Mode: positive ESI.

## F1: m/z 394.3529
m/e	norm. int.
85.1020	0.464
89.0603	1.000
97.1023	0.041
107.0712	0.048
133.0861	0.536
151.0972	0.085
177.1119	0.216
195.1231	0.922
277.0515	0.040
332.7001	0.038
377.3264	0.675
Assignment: Likely formula C21H44O5 ([M+NH4]+, ion C21H48NO5+). Class: Organooxygen compounds. A better scan would help confirm this. tR 7.1 min.
Chance of each structure for C21H44O5 [M+NH4]+: 0.10 2-[2-[2-(2-tridecoxyethoxy)ethoxy]ethoxy]ethanol, CCCCCCCCCCCCCOCCOCCOCCOCCO | 0.05 2-[2-[2-(2-tridecan-7-yloxyethoxy)ethoxy]ethoxy]ethanol, CCCCCCC(CCCCCC)OCCOCCOCCOCCO | 0.04 CCCCCCCCCCCC(C)OCCOCCOCCOCCO (in silico) | 0.81 none of these
Peak formulas, by exact mass: 85.1020: C6H13+ | 97.1023: C7H13+ | 107.0712: C4H11O3+ | 151.0972: C6H15O4+ | 195.1231: C8H19O5+ | 377.3264: C21H45O5+ (loss of NH3)

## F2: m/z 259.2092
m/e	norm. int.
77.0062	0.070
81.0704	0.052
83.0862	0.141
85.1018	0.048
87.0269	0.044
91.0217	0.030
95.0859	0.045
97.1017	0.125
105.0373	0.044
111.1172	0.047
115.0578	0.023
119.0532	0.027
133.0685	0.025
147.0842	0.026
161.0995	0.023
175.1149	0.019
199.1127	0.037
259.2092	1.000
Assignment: Likely formula C15H30OS ([M+H]+, ion C15H31OS+). tR 6.4 min.
Peak formulas, by exact mass: 77.0062: C2H5OS+ | 81.0704: C6H9+ | 83.0862: C6H11+ | 85.1018: C6H13+ | 87.0269: C4H7S+ | 91.0217: C3H7OS+ | 95.0859: C7H11+ | 97.1017: C7H13+ | 105.0373: C4H9OS+ | 111.1172: C8H15+ | 115.0578: C6H11S+ | 119.0532: C5H11OS+ | 133.0685: C6H13OS+ | 147.0842: C7H15OS+ | 161.0995: C8H17OS+ (loss of C7H14) | 175.1149: C9H19OS+ (loss of C6H12) | 259.2092: C15H31OS+ (precursor)

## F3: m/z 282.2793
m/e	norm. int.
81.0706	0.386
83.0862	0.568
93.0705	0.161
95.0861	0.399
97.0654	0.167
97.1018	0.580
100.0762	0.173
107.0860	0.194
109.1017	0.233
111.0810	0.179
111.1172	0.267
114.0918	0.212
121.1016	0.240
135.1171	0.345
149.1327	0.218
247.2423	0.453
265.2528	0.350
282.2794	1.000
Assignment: A weak lead: FA 18:1 amide, C18H35NO, [M+H]+. tR 8.4 min.
Peak formulas, by exact mass: 81.0706: C6H9+ | 83.0862: C6H11+ | 93.0705: C7H9+ | 95.0861: C7H11+ | 97.0654: C6H9O+ | 97.1018: C7H13+ | 100.0762: C5H10NO+ | 107.0860: C8H11+ | 109.1017: C8H13+ | 111.0810: C7H11O+ | 111.1172: C8H15+ | 114.0918: C6H12NO+ | 121.1016: C9H13+ | 135.1171: C10H15+ | 149.1327: C11H17+ | 247.2423: C18H31+ (loss of H2O + NH3) | 265.2528: C18H33O+ (loss of NH3) | 282.2794: C18H36NO+ (precursor)

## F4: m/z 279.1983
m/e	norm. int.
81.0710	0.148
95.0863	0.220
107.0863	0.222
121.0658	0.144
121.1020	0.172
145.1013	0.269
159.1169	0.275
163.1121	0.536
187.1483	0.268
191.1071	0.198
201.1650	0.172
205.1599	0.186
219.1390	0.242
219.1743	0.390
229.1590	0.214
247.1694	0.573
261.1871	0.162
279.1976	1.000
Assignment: Mass differences fit H2O to 261.1871. Low-mass fragments fit 121.1020 C9H13+, 107.0863 C8H11+, 95.0863 C7H11+, 81.0710 C6H9+. tR 6.0 min.

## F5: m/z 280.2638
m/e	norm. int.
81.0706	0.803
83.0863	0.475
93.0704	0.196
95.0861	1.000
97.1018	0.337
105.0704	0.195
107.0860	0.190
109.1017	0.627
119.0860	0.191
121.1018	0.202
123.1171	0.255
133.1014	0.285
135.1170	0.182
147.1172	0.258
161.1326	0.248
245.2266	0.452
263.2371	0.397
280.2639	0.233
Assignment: Probably FA 18:2 amide, C18H33NO, as [M+H]+. tR 6.7 min.
Peak formulas, by exact mass: 81.0706: C6H9+ | 83.0863: C6H11+ | 93.0704: C7H9+ | 95.0861: C7H11+ | 97.1018: C7H13+ | 105.0704: C8H9+ | 107.0860: C8H11+ | 109.1017: C8H13+ | 119.0860: C9H11+ | 121.1018: C9H13+ | 123.1171: C9H15+ | 133.1014: C10H13+ | 135.1170: C10H15+ | 147.1172: C11H15+ | 245.2266: C18H29+ (loss of H2O + NH3) | 263.2371: C18H31O+ (loss of NH3) | 280.2639: C18H34NO+ (precursor)

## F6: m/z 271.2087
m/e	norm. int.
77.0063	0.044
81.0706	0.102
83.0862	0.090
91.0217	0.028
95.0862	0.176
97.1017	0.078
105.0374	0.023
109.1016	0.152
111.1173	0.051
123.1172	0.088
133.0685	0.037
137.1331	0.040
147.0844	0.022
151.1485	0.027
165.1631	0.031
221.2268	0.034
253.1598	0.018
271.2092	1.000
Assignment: Likely formula C16H30OS ([M+H]+, ion C16H31OS+). tR 6.4 min.
Peak formulas, by exact mass: 77.0063: C2H5OS+ | 81.0706: C6H9+ | 83.0862: C6H11+ | 91.0217: C3H7OS+ | 95.0862: C7H11+ | 97.1017: C7H13+ | 105.0374: C4H9OS+ | 109.1016: C8H13+ | 111.1173: C8H15+ | 123.1172: C9H15+ | 133.0685: C6H13OS+ | 137.1331: C10H17+ | 147.0844: C7H15OS+ | 151.1485: C11H19+ | 165.1631: C12H21+ | 221.2268: C16H29+ (loss of H2OS) | 271.2092: C16H31OS+ (precursor)

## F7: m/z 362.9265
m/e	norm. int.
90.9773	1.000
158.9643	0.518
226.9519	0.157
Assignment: Probably not a sample metabolite as such: salt cluster ion, C5H5O10Na6+. tR 9.3 min.

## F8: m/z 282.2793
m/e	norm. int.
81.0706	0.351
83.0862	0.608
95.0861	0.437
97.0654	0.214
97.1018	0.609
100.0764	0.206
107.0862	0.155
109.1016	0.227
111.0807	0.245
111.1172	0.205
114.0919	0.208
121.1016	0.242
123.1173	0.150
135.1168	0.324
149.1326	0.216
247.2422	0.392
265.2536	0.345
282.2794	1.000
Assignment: A weak lead: FA 18:1 amide, C18H35NO, [M+H]+. tR 8.2 min.
Peak formulas, by exact mass: 81.0706: C6H9+ | 83.0862: C6H11+ | 95.0861: C7H11+ | 97.0654: C6H9O+ | 97.1018: C7H13+ | 100.0764: C5H10NO+ | 107.0862: C8H11+ | 109.1016: C8H13+ | 111.0807: C7H11O+ | 111.1172: C8H15+ | 114.0919: C6H12NO+ | 121.1016: C9H13+ | 123.1173: C9H15+ | 135.1168: C10H15+ | 149.1326: C11H17+ | 247.2422: C18H31+ (loss of H2O + NH3) | 265.2536: C18H33O+ (loss of NH3) | 282.2794: C18H36NO+ (precursor)

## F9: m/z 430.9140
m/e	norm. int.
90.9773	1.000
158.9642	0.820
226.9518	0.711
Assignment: Likely inorganic or metal-containing ion. tR 9.0 min.

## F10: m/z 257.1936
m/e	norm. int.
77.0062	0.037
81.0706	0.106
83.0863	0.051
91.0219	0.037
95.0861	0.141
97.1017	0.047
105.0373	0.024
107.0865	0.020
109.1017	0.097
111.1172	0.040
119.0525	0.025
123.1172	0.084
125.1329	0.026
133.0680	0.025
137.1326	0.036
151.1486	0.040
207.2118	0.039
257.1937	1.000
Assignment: Likely formula C15H28OS ([M+H]+, ion C15H29OS+). tR 5.9 min.
Peak formulas, by exact mass: 77.0062: C2H5OS+ | 81.0706: C6H9+ | 83.0863: C6H11+ | 91.0219: C3H7OS+ | 95.0861: C7H11+ | 97.1017: C7H13+ | 105.0373: C4H9OS+ | 107.0865: C8H11+ | 109.1017: C8H13+ | 111.1172: C8H15+ | 119.0525: C5H11OS+ | 123.1172: C9H15+ | 125.1329: C9H17+ | 133.0680: C6H13OS+ | 137.1326: C10H17+ | 151.1486: C11H19+ | 207.2118: C15H27+ (loss of H2OS) | 257.1937: C15H29OS+ (precursor)

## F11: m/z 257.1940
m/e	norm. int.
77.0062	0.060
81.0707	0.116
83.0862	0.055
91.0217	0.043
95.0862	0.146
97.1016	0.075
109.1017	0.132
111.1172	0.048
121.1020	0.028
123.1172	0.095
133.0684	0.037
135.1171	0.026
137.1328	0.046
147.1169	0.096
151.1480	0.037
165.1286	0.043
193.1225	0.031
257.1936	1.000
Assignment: Likely formula C15H28OS ([M+H]+, ion C15H29OS+). tR 6.0 min.
Peak formulas, by exact mass: 77.0062: C2H5OS+ | 81.0707: C6H9+ | 83.0862: C6H11+ | 91.0217: C3H7OS+ | 95.0862: C7H11+ | 97.1016: C7H13+ | 109.1017: C8H13+ | 111.1172: C8H15+ | 121.1020: C9H13+ | 123.1172: C9H15+ | 133.0684: C6H13OS+ | 135.1171: C10H15+ | 137.1328: C10H17+ | 151.1480: C11H19+ | 165.1286: C11H17O+ (loss of C4H12S) | 257.1936: C15H29OS+ (precursor)

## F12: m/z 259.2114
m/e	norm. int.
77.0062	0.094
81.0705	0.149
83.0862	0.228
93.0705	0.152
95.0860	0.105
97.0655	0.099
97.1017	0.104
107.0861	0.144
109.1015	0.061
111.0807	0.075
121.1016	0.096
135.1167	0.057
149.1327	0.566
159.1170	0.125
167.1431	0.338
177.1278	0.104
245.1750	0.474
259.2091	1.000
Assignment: Likely formula C15H30OS ([M+H]+, ion C15H31OS+). A better scan would help confirm this. tR 6.4 min.
Peak formulas, by exact mass: 77.0062: C2H5OS+ | 81.0705: C6H9+ | 83.0862: C6H11+ | 93.0705: C7H9+ | 95.0860: C7H11+ | 97.0655: C6H9O+ | 97.1017: C7H13+ | 107.0861: C8H11+ | 109.1015: C8H13+ | 111.0807: C7H11O+ | 121.1016: C9H13+ | 135.1167: C10H15+ | 167.1431: C11H19O+ (loss of C4H12S) | 259.2091: C15H31OS+ (precursor)

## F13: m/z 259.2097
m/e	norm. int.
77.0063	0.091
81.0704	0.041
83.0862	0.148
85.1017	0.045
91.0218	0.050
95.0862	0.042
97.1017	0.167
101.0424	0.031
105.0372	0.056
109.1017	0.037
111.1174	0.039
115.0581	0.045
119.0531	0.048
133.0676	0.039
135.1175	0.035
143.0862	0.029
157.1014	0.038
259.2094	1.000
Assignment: Likely formula C15H30OS ([M+H]+, ion C15H31OS+). tR 6.3 min.
Peak formulas, by exact mass: 77.0063: C2H5OS+ | 81.0704: C6H9+ | 83.0862: C6H11+ | 85.1017: C6H13+ | 91.0218: C3H7OS+ | 95.0862: C7H11+ | 97.1017: C7H13+ | 101.0424: C5H9S+ | 105.0372: C4H9OS+ | 109.1017: C8H13+ | 111.1174: C8H15+ | 115.0581: C6H11S+ | 119.0531: C5H11OS+ | 133.0676: C6H13OS+ | 135.1175: C10H15+ | 259.2094: C15H31OS+ (precursor)

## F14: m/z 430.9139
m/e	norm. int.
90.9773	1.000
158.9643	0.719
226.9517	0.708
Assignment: Likely inorganic or metal-containing ion. tR 9.3 min.

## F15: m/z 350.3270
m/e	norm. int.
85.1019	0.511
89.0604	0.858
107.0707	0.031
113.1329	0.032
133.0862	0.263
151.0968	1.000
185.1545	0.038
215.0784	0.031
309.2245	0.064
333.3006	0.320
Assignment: Tentatively 2-[2-(2-tridecoxyethoxy)ethoxy]ethanol, CCCCCCCCCCCCCOCCOCCOCCO or a related isomer (C19H40O4, [M+NH4]+). tR 7.2 min.
Chance of each structure for C19H40O4 [M+NH4]+: 0.57 2-[2-(2-tridecoxyethoxy)ethoxy]ethanol, CCCCCCCCCCCCCOCCOCCOCCO | 0.43 none of these
Peak formulas, by exact mass: 85.1019: C6H13+ | 151.0968: C6H15O4+ | 333.3006: C19H41O4+ (loss of NH3)

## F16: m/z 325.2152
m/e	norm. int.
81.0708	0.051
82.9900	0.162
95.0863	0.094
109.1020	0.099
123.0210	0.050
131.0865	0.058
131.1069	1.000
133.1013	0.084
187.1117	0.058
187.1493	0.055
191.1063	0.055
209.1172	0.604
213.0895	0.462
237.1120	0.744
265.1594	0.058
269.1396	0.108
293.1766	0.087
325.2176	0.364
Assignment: Ion formula probably C22H29O2+. A better scan would help confirm this. tR 5.9 min.

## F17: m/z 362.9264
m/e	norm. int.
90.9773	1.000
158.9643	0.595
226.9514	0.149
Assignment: Probably not a sample metabolite as such: salt cluster ion, C5H5O10Na6+. tR 9.1 min.

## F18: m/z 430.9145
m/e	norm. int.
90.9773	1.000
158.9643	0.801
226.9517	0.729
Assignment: Likely inorganic or metal-containing ion. tR 9.2 min.

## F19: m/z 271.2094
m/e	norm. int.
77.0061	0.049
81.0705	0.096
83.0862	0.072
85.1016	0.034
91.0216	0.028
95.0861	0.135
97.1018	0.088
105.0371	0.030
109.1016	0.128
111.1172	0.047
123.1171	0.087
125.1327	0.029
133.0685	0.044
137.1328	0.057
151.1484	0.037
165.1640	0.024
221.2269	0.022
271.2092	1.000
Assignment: Likely formula C16H30OS ([M+H]+, ion C16H31OS+). tR 6.3 min.
Peak formulas, by exact mass: 77.0061: C2H5OS+ | 81.0705: C6H9+ | 83.0862: C6H11+ | 85.1016: C6H13+ | 91.0216: C3H7OS+ | 95.0861: C7H11+ | 97.1018: C7H13+ | 105.0371: C4H9OS+ | 109.1016: C8H13+ | 111.1172: C8H15+ | 123.1171: C9H15+ | 125.1327: C9H17+ | 133.0685: C6H13OS+ | 137.1328: C10H17+ | 151.1484: C11H19+ | 165.1640: C12H21+ | 221.2269: C16H29+ (loss of H2OS) | 271.2092: C16H31OS+ (precursor)

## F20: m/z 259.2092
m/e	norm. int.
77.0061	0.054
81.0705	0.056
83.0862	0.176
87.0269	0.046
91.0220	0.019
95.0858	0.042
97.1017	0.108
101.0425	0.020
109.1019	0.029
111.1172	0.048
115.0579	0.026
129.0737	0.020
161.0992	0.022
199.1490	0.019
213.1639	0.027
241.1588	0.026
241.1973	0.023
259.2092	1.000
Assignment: Likely formula C15H30OS ([M+H]+, ion C15H31OS+). tR 6.6 min.
Peak formulas, by exact mass: 77.0061: C2H5OS+ | 81.0705: C6H9+ | 83.0862: C6H11+ | 87.0269: C4H7S+ | 91.0220: C3H7OS+ | 95.0858: C7H11+ | 97.1017: C7H13+ | 101.0425: C5H9S+ | 109.1019: C8H13+ | 111.1172: C8H15+ | 115.0579: C6H11S+ | 129.0737: C7H13S+ | 161.0992: C8H17OS+ (loss of C7H14) | 259.2092: C15H31OS+ (precursor)

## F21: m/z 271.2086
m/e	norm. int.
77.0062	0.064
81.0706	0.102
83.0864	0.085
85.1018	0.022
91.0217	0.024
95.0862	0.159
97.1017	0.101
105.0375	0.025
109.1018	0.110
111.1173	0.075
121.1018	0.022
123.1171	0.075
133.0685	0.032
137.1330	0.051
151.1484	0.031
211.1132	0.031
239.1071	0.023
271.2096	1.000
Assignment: Likely formula C16H30OS ([M+H]+, ion C16H31OS+). tR 6.2 min.
Peak formulas, by exact mass: 77.0062: C2H5OS+ | 81.0706: C6H9+ | 83.0864: C6H11+ | 85.1018: C6H13+ | 91.0217: C3H7OS+ | 95.0862: C7H11+ | 97.1017: C7H13+ | 105.0375: C4H9OS+ | 109.1018: C8H13+ | 111.1173: C8H15+ | 121.1018: C9H13+ | 123.1171: C9H15+ | 133.0685: C6H13OS+ | 137.1330: C10H17+ | 151.1484: C11H19+ | 271.2096: C16H31OS+ (precursor)

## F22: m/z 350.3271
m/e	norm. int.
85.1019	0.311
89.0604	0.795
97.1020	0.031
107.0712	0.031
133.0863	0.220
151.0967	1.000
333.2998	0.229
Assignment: Tentatively 2-[2-(2-tridecoxyethoxy)ethoxy]ethanol, CCCCCCCCCCCCCOCCOCCOCCO or a related isomer (C19H40O4, [M+NH4]+). tR 7.3 min.
Chance of each structure for C19H40O4 [M+NH4]+: 0.57 2-[2-(2-tridecoxyethoxy)ethoxy]ethanol, CCCCCCCCCCCCCOCCOCCOCCO | 0.43 none of these
Peak formulas, by exact mass: 85.1019: C6H13+ | 151.0967: C6H15O4+ | 333.2998: C19H41O4+ (loss of NH3)

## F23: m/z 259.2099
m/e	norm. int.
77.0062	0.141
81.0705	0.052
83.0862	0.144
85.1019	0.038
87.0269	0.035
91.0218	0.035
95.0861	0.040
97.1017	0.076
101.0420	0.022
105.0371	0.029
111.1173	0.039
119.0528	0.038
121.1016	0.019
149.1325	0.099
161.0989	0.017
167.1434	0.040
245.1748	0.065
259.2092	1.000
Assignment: Ion formula probably C15H31OS+. tR 6.5 min.
Peak formulas, by exact mass: 77.0062: C2H5OS+ | 81.0705: C6H9+ | 83.0862: C6H11+ | 85.1019: C6H13+ | 87.0269: C4H7S+ | 91.0218: C3H7OS+ | 95.0861: C7H11+ | 97.1017: C7H13+ | 101.0420: C5H9S+ | 105.0371: C4H9OS+ | 111.1173: C8H15+ | 119.0528: C5H11OS+ | 121.1016: C9H13+ | 161.0989: C8H17OS+ (loss of C7H14) | 167.1434: C11H19O+ (loss of C4H12S) | 259.2092: C15H31OS+ (precursor)

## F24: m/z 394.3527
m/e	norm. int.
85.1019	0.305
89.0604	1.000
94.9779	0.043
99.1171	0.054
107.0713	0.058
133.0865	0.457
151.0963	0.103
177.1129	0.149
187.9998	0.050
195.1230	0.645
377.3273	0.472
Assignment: Likely formula C21H44O5 ([M+NH4]+, ion C21H48NO5+). A better scan would help confirm this. tR 7.3 min.
Chance of each structure for C21H44O5 [M+NH4]+: 0.10 2-[2-[2-(2-tridecoxyethoxy)ethoxy]ethoxy]ethanol, CCCCCCCCCCCCCOCCOCCOCCOCCO | 0.05 2-[2-[2-(2-tridecan-7-yloxyethoxy)ethoxy]ethoxy]ethanol, CCCCCCC(CCCCCC)OCCOCCOCCOCCO | 0.04 CCCCCCCCCCCC(C)OCCOCCOCCOCCO (in silico) | 0.81 none of these
Peak formulas, by exact mass: 85.1019: C6H13+ | 99.1171: C7H15+ | 107.0713: C4H11O3+ | 151.0963: C6H15O4+ | 195.1230: C8H19O5+ | 377.3273: C21H45O5+ (loss of NH3)

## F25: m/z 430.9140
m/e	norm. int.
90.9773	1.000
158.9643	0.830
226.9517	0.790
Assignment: Likely inorganic or metal-containing ion. tR 9.3 min.

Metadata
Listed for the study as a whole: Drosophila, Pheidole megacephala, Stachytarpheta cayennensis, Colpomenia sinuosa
Acquired on: Q Exactive
Latitude and longitude as deposited: 21.62 N, 158.01 W
Method: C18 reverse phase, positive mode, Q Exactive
Extract: methanol (100%)
Material: seawater dissolved organic matter
Project: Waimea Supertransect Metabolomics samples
